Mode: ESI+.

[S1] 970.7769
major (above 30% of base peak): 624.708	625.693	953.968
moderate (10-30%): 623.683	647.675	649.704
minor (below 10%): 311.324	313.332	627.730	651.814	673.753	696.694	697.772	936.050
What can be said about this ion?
The ion is C63H104NO6+. This scan alone may not settle the call. Retention time: 4139 s.

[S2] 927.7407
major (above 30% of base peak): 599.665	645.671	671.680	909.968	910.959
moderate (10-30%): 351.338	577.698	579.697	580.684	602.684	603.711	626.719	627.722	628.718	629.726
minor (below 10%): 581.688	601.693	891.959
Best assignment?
The ion is C59H100NaO6+. This scan alone may not settle the call. Retention time: 4211 s.

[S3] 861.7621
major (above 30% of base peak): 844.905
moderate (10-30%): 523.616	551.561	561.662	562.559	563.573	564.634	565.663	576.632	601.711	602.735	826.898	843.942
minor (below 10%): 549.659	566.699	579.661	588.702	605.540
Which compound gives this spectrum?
Tentative composition C53H101N2O6+. Another ion of the same compound would help confirm this. Retention time: 4177 s.

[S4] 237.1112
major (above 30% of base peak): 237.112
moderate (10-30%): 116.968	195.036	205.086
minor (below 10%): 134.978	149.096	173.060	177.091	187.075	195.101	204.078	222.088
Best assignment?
Likely formula C13H16O4 ([M+H]+, ion C13H17O4+). Retention time: 4163 s.

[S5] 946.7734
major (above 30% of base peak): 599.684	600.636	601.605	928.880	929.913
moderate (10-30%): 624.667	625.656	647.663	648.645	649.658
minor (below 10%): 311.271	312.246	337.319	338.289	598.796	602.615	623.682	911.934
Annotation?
Tentative composition C61H102NO6+. What was isolated is the M+2 isotope of that ion. Retention time: 4130 s.

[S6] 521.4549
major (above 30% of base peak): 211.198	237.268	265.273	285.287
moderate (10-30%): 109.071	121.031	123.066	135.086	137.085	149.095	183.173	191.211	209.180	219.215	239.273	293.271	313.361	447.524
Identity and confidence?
The ion is C33H61O4+. This scan alone may not settle the call. Some main peaks are unassigned, so the spectrum may be mixed. Retention time: 4175 s.

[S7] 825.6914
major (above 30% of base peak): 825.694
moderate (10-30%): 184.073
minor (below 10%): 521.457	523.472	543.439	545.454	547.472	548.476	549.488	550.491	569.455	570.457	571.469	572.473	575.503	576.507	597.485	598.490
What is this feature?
No confident formula. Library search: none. Retention time: 4178 s.

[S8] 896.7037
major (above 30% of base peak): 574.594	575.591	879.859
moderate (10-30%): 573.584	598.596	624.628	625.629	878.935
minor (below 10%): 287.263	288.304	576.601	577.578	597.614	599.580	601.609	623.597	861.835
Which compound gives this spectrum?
Tentative composition C52H99NO8P+. This scan alone may not settle the call. Retention time: 4133 s.

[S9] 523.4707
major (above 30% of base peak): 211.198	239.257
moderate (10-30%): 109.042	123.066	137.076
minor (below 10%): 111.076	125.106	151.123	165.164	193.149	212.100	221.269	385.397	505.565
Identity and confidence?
The ion is C33H63O4+. This scan alone may not settle the call. Some main peaks are unassigned, so the spectrum may be mixed. Retention time: 4185 s.

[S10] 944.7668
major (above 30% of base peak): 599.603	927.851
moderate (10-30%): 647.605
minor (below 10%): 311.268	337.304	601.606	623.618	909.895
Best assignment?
The ion is C61H102NO6+. This scan alone may not settle the call. Retention time: 4125 s.

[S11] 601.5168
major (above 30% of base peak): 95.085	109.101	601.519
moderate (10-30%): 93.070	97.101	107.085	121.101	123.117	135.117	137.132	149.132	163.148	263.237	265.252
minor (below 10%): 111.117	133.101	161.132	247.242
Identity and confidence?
Likely formula C39H70O5 ([M+H-H2O]+, ion C39H69O4+). Retention time: 4187 s.
Peak assignments: m/z 93.070 C7H9+; m/z 95.085 C7H11+; m/z 97.101 C7H13+; m/z 107.085 C8H11+; m/z 109.101 C8H13+; m/z 111.117 C8H15+; m/z 121.101 C9H13+; m/z 123.117 C9H15+; m/z 133.101 C10H13+; m/z 135.117 C10H15+; m/z 137.132 C10H17+; m/z 149.132 C11H17+; m/z 161.132 C12H17+; m/z 163.148 C12H19+; m/z 247.242 C18H31+; m/z 263.237 C18H31O+; m/z 265.252 C18H33O+; m/z 601.519 precursor

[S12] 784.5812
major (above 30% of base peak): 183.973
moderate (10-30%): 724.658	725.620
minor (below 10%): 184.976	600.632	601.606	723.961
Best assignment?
Tentative composition C44H83NO8P+. This scan alone may not settle the call. Some main peaks are unassigned, so the spectrum may be mixed. Retention time: 4123 s.

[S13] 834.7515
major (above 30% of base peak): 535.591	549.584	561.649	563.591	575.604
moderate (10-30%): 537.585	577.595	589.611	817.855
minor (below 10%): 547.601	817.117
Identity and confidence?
The ion is C52H100NO6+. This scan alone may not settle the call. Retention time: 4201 s.

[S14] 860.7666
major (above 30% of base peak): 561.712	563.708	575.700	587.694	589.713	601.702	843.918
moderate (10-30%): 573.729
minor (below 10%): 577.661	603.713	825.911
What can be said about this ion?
Tentative composition C54H102NO6+. Retention time: 4207 s.

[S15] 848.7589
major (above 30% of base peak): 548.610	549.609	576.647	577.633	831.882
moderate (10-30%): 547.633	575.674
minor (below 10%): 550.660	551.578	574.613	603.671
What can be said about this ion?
The ion is C53H100NO6+. What was isolated is the M+2 isotope of that ion. Retention time: 4177 s.

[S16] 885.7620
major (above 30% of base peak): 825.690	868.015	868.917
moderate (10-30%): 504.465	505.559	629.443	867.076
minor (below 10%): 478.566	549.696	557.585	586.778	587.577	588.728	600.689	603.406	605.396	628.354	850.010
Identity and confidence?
Tentative composition C55H101N2O6+. Another ion of the same compound would help confirm this. Retention time: 4135 s.

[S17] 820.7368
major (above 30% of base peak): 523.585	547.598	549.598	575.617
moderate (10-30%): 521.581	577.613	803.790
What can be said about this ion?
Tentative composition C51H98NO6+. Retention time: 4182 s.

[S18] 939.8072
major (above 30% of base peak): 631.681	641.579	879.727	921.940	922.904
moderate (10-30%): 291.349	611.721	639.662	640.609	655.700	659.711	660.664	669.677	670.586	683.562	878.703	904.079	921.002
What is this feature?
Tentative composition C59H107N2O6+. Another ion of the same compound would help confirm this. Retention time: 4198 s.

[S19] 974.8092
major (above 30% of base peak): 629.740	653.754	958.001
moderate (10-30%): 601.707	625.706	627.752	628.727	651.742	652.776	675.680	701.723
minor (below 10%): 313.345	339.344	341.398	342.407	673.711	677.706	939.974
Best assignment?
Tentative composition C63H108NO6+. This scan alone may not settle the call. Retention time: 4209 s.

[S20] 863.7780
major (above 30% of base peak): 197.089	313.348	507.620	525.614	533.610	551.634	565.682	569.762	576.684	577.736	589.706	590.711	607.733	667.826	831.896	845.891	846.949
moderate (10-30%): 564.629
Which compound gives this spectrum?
Tentative composition C53H103N2O6+. Another ion of the same compound would help confirm this. Retention time: 4224 s.

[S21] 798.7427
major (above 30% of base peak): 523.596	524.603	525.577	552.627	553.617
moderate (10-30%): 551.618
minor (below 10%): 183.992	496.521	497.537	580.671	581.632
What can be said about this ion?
Tentative composition C49H98NO6+. What was isolated is the M+2 isotope of that ion. Retention time: 4229 s.

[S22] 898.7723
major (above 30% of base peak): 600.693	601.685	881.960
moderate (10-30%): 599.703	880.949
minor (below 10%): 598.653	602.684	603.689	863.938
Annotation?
Tentative composition C57H102NO6+. What was isolated is the M+2 isotope of that ion. Retention time: 4159 s.

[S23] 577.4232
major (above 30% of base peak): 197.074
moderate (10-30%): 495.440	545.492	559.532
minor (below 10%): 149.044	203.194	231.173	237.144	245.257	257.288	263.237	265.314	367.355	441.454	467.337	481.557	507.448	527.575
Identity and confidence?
The ion is C38H57O4+. This scan alone may not settle the call. Some main peaks are unassigned, so the spectrum may be mixed. Retention time: 4156 s.

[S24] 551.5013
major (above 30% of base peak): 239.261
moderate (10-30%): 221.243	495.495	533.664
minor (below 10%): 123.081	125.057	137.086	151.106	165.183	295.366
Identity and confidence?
The ion is C35H67O4+. This scan alone may not settle the call. Some main peaks are unassigned, so the spectrum may be mixed. Retention time: 4214 s.

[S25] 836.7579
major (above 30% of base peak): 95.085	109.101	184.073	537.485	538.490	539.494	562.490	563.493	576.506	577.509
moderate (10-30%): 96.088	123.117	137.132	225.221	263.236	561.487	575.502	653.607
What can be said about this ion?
Small ions: 137.132 C10H17+, 123.117 C9H15+, 109.101 C8H13+, 95.085 C7H11+. No confident formula. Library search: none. Retention time: 4213 s.

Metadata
Source: Papio anubis
Acquired on: LTQ Orbitrap Velos (Thermo Scientific)
Material: fetal cardiac tissue
Data set: MetaboLights MTBLS426 - GNPS Sexual dimorphism in the fetal cardiac response to maternal nutrient restriction.
MassIVE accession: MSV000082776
